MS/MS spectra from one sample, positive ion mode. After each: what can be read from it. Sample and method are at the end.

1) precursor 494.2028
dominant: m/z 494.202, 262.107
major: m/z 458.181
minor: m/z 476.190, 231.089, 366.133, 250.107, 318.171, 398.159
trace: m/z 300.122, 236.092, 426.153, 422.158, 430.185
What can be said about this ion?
C24H32NO10+; most likely C24H31NO10 as [M+H]+. No structure assigned. Estimated probability 0.75. Elutes at 356 s.
Fragment ions: 231.089 C13H13NO3+•; 236.092 C12H14NO4+; 250.107 C13H16NO4+; 262.107 C14H16NO4+; 300.122 C17H18NO4+ (loss of C7H14O6); 318.171 C18H24NO4+ (loss of C6H8O6); 366.133 C21H20NO5+ (loss of C3H12O5); 398.159 C22H24NO6+ (loss of C2H8O4); 426.153 C23H24NO7+ (loss of CH8O3); 430.185 C23H28NO7+ (loss of CH2O2 + H2O); 458.181 C24H28NO8+ (loss of 2 H2O); 476.190 C24H30NO9+ (loss of H2O); 494.202 precursor

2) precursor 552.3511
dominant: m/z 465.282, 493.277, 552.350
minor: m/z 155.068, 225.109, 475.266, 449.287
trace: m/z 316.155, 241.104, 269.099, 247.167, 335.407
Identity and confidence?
C28H51NNaO8+; most likely C28H51NO8 as [M+Na]+. No structure assigned. Estimated probability 0.84. Elutes at 393 s.
Fragment ions: 155.068 C6H12NaO3+; 225.109 C10H18NaO4+; 449.287 C24H42NaO6+ (loss of C4H9NO2); 465.282 C24H42NaO7+ (loss of C4H9NO); 493.277 C25H42NaO8+ (loss of C3H9N); 552.350 precursor

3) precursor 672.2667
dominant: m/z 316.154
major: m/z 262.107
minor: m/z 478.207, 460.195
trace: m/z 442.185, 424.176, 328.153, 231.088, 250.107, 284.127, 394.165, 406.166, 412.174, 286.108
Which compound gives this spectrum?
Formula candidates: C34H42NO13+ 0.24. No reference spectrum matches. Elutes at 355 s.

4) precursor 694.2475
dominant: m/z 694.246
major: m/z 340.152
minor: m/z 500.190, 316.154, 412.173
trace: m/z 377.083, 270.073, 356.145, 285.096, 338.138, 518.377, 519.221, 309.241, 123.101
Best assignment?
Formula candidates: C34H41NNaO13+ 0.39. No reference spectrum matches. Elutes at 381 s.

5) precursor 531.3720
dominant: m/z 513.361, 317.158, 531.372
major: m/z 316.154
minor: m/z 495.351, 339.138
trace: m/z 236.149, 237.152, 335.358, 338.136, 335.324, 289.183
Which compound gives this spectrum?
Losses from the precursor: H2O to 513.361, 2 H2O to 495.351. No formula scored well. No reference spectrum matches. Elutes at 395 s.

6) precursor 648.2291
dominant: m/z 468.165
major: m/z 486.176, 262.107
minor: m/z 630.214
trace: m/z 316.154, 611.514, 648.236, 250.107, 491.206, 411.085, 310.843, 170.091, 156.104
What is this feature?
Best ion formula, uncertain: C31H38NO14+. Estimated probability 0.61. Elutes at 376 s.
Fragment ions: 262.107 C14H16NO4+; 316.154 C18H22NO4+; 468.165 C25H26NO8+ (loss of C6H12O6); 486.176 C25H28NO9+ (loss of C6H10O5); 648.236 precursor

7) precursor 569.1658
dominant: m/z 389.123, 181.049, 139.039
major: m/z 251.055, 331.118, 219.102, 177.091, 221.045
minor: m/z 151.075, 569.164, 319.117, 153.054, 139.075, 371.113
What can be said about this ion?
Formula candidates: C29H29O12+ 0.72. If right, neutral C29H28O12, [M+H]+. Assuming C29H29O12+: assigned ions: 389.123 C20H21O8+, 371.113 C20H19O7+, 331.118 C18H19O6+, 319.117 C17H19O6+, 251.055 C12H11O6+, 221.045 C11H9O5+, 219.102 C13H15O3+, 181.049 C9H9O4+, 177.091 C11H13O2+, 153.054 C8H9O3+, 151.075 C9H11O2+, 139.075 C8H11O2+, 139.039 C7H7O3+. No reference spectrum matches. Elutes at 357 s.

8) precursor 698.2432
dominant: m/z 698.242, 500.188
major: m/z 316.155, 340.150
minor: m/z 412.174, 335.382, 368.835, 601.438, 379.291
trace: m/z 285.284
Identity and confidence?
Best ion formula, uncertain: C33H41NNaO14+. This ion alone may not settle the call. Estimated probability 0.58. Elutes at 369 s.
Fragment ions: 316.155 C18H22NO4+; 500.188 C24H31NNaO9+ (loss of C9H10O5); 698.242 precursor

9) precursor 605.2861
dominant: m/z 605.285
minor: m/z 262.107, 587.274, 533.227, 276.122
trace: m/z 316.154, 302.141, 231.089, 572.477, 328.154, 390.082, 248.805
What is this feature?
Losses from the precursor: H2O to 587.274. Formula candidates: C34H41N2O8+ 0.39. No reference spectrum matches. Elutes at 393 s.

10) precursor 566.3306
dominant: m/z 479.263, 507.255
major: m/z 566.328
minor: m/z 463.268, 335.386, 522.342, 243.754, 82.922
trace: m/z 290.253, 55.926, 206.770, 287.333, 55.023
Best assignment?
Formula candidates: C34H48NO4S+ 0.50. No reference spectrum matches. Elutes at 384 s.

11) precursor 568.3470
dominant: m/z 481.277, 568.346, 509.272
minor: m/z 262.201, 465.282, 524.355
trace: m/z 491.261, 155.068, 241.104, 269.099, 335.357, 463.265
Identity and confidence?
Best ion formula, uncertain: C28H51NNaO9+. This ion alone may not settle the call. Estimated probability 0.76. Elutes at 376 s.
Fragment ions: 262.201 C13H28NO4+; 465.282 C24H42NaO7+ (loss of C4H9NO2); 481.277 C24H42NaO8+ (loss of C4H9NO); 509.272 C25H42NaO9+ (loss of C3H9N); 524.355 C27H51NNaO7+ (loss of CO2); 568.346 precursor

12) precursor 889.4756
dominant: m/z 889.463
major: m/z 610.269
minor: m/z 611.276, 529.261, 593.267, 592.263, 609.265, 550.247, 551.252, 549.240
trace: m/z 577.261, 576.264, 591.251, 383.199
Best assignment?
Tentatively CCC(C)C(O)C(=O)OC(C(=O)OC(C(=O)OCC(O)C(O)C(O)C(O)COC(=O)C(OC(=O)C(OC(=O)C(O)C(C)CC)C(C)CC)C(C)CC)C(C)CC)C(C)CC or a related isomer (C42H74O18, [M+Na]+). This ion alone may not settle the call. Estimated probability 0.51. Elutes at 502 s.
Fragment ions: 529.261 C24H42NaO11+; 549.240 C21H41O16+; 593.267 C23H45O17+; 611.276 C23H47O18+

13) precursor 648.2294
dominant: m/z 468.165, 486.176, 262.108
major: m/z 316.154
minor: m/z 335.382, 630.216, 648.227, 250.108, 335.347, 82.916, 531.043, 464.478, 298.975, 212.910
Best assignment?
Best ion formula, uncertain: C31H38NO14+. Estimated probability 0.61. Elutes at 355 s.
Fragment ions: 250.108 C13H16NO4+; 262.108 C14H16NO4+; 316.154 C18H22NO4+; 468.165 C25H26NO8+ (loss of C6H12O6); 486.176 C25H28NO9+ (loss of C6H10O5); 630.216 C31H36NO13+ (loss of H2O); 648.227 precursor

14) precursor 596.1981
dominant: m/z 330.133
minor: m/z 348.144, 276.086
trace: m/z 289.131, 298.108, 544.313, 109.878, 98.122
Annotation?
C27H34NO14+; most likely C27H33NO14 as [M+H]+. No structure assigned. Likely class: Quinolines and derivatives. Estimated probability 0.71. Elutes at 347 s.
Fragment ions: 276.086 C14H14NO5+; 330.133 C18H20NO5+; 348.144 C18H22NO6+

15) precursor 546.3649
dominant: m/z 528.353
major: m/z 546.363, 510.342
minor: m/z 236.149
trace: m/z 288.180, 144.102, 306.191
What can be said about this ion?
C28H52NO9+; most likely C28H51NO9 as [M+H]+. No structure assigned. Estimated probability 0.71. Elutes at 376 s.
Fragment ions: 236.149 C10H22NO5+; 510.342 C28H48NO7+ (loss of 2 H2O); 528.353 C28H50NO8+ (loss of H2O); 546.363 precursor

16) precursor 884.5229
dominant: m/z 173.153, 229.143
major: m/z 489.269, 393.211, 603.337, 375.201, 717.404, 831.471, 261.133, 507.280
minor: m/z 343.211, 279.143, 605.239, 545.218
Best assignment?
Tentatively CCC(C)C(O)C(=O)OC(C(=O)OC(C(=O)OCC(O)C(O)C(O)C(O)COC(=O)C(OC(=O)C(OC(=O)C(O)C(C)CC)C(C)CC)C(C)CC)C(C)CC)C(C)CC or a related isomer (C42H74O18, [M+NH4]+). Likely class: Peptidomimetics. Estimated probability 0.52. Elutes at 501 s.
Chance of each structure for C42H74O18 [M+NH4]+: CCC(C)C(O)C(=O)OC(C(=O)OC(C(=O)OCC(O)C(O)C(O)C(O)COC(=O)C(OC(=O)C(OC(=O)C(O)C(C)CC)C(C)CC)C(C)CC)C(C)CC)C(C)CC, p=0.15; CCC(C)C(O)C(=O)OC(C(=O)OC(C(=O)OC(C(=O)OC(C(=O)OC(C(=O)OCC(O)C(O)C(O)C(O)CO)C(C)CC)C(C)CC)C(C)CC)C(C)CC)C(C)CC (in silico), p=0.05; something else, p=0.80
Fragment ions: 173.153 C10H21O2+; 229.143 C12H21O4+; 261.133 C12H21O6+; 279.143 C12H23O7+; 343.211 C18H31O6+; 375.201 C18H31O8+; 393.211 C18H33O9+; 489.269 C24H41O10+; 507.280 C24H43O11+; 603.337 C30H51O12+; 831.471 C42H71O16+ (loss of 2 H2O + NH3)

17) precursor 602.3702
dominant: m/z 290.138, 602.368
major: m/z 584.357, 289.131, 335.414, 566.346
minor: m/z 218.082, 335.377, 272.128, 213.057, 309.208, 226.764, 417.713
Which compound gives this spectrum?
Formula candidates: C34H52NO8+ 0.81. If right, neutral C34H51NO8, [M+H]+. Assuming C34H52NO8+: fragment formulas: 584.357 C34H50NO7+, 566.346 C34H48NO6+, 309.208 C18H29O4+, 290.138 C16H20NO4+, 272.128 C16H18NO3+, 218.082 C12H12NO3+. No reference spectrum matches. Elutes at 367 s.

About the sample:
Organism: Ptelea trifoliata
Instrument: Orbitrap Fusion
Run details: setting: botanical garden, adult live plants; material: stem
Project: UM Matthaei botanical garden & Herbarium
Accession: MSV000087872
